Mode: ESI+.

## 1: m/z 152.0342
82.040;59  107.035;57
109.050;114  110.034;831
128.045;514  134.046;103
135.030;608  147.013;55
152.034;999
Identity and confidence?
Ion formula probably C7H6NO3+. Another ion of the same compound would help confirm this. Retention time: 2.6 min.

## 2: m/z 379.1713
85.028;38  98.060;31
114.054;32  116.070;999(C5H10NO2+)
199.107;105(C9H15N2O3+ loss of C6H12O6)  200.092;36
217.118;339(C9H17N2O4+ loss of C6H10O5)
What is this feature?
Likely formula C15H26N2O9 ([M+H]+, ion C15H27N2O9+). Estimated probability 0.71. Retention time: 2.6 min.

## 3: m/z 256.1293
82.065;101(C5H8N+ loss of C6H10N2O4)  83.060;103(C4H7N2+ loss of C7H11NO4)
107.060;308(C6H7N2+ loss of C5H11NO4)  109.076;557(C6H9N2+ loss of C5H9NO4)
111.055;123(C5H7N2O+ loss of C6H11NO3)  114.055;147(C5H8NO2+ loss of C6H10N2O2)
121.039;293(C6H5N2O+ loss of C5H13NO3)  127.050;126(C5H7N2O2+ loss of C6H11NO2)
135.055;361(C7H7N2O+ loss of C4H11NO3)  143.045;113(C5H7N2O3+ loss of C6H11NO)
151.050;158(C7H7N2O2+ loss of C4H11NO2)  153.066;622(C7H9N2O2+ loss of C4H9NO2)
155.045;270(C6H7N2O3+ loss of C5H11NO)  155.081;591(C7H11N2O2+ loss of C4H7NO2)
169.061;100(C7H9N2O3+ loss of C4H9NO)  179.045;999(C8H7N2O3+ loss of C3H11NO)
196.072;103(C8H10N3O3+ loss of C3H8O)  197.056;344(C8H9N2O4+ loss of C3H9N)
Annotation?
Ion formula probably C11H18N3O4+. Estimated probability 0.74. Retention time: 2.6 min.

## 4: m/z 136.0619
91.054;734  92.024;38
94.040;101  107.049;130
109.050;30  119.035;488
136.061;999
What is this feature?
Ion formula C5H6N5+; adduct and structure open. Retention time: 2.7 min.

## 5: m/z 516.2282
86.096;127(C5H12N+)  123.044;496(C7H7O2+)
132.102;155(C6H14NO2+)  147.044;46(C9H7O2+)
165.054;999(C9H9O3+)
Which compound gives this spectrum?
Ion formula probably C20H38NO14+. This scan alone may not settle the call. Estimated probability 0.81. Retention time: 2.7 min.

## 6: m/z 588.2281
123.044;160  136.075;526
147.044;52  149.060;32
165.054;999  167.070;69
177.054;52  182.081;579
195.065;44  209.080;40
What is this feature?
By mass alone: 167.070 C9H11O3+, 136.075 C8H10NO+, 123.044 C7H7O2+. Often a marker: 136.075 (tyrosine immonium); isomers are possible. Retention time: 2.7 min.

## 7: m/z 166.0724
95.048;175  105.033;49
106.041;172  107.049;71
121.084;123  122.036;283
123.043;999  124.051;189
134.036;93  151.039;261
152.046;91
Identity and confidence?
By mass alone: 123.043 C7H7O2+, 107.049 C7H7O+, 95.048 C6H7O+. Retention time: 2.7 min.

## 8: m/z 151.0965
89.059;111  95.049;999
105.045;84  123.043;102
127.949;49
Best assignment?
Likely formula C6H14O4 ([M+H]+, ion C6H15O4+). Retention time: 2.7 min.

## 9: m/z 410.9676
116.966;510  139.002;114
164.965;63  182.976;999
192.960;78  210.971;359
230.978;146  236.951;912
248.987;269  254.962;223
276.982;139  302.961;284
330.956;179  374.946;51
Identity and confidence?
Reads as inorganic or metal-containing ion. Estimated probability 0.80. Retention time: 2.8 min.

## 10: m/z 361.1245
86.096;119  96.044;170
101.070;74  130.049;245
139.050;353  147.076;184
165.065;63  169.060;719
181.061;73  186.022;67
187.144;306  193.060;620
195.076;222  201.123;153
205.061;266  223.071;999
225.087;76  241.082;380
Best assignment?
By mass alone: 169.060 C7H9N2O3+, 147.076 C5H11N2O3+, 139.050 C6H7N2O2+, 130.049 C5H8NO3+, 101.070 C4H9N2O+, 96.044 C5H6NO+, 86.096 C5H12N+. Retention time: 2.8 min.

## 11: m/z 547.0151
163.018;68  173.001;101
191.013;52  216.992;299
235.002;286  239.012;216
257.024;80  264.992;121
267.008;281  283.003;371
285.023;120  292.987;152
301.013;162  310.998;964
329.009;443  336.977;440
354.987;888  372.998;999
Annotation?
Ranked ion formulas (unconfirmed): C21H16NaO14S+ 0.09. Retention time: 2.8 min.

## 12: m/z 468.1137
175.039;171(C10H7O3+)  188.070;42(C11H10NO2+)
198.055;175(C12H8NO2+)  200.071;41(C12H10NO2+)
216.065;75(C12H10NO3+)  244.060;999(C13H10NO4+)
262.071;379(C13H12NO5+)  270.040;66
288.050;951(C14H10NO6+ loss of C6H12O6)  306.060;727(C14H12NO7+ loss of C6H10O5)
468.113;56(C20H22NO12+ precursor)
Best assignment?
Ion formula probably C20H22NO12+. Estimated probability 0.60. Retention time: 2.8 min.

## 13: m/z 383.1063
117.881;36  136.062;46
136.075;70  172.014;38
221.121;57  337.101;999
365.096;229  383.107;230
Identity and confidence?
Losses from the precursor: CH2O2 to 337.101. By mass alone: 136.075 C8H10NO+. Ranked ion formulas (unconfirmed): C19H17FN4O2P+ 0.21. Retention time: 2.8 min.

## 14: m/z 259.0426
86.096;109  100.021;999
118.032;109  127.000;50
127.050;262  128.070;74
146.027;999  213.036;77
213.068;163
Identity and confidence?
By mass alone: 127.050 C5H7N2O2+. Retention time: 2.8 min.

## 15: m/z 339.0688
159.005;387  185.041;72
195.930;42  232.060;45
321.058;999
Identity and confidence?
Likely formula C13H16O9 ([M+Na]+, ion C13H16NaO9+). Retention time: 2.8 min.

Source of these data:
MS platform: Orbitrap Fusion
Preparation in this study: Roots ground under dry ice, methanol-chloroform-water extraction, polar phase concentrated 5x; Acquity HSS T3 UPLC, water/acetonitrile with formic acid, Orbitrap Fusion, positive ESI, data-dependent HCD MS2.
Sample metadata: run type: pooled QC; method: HSS T3 reversed-phase LC, positive ESI, Orbitrap Fusion
Title: Sorghum Root Metabolomics
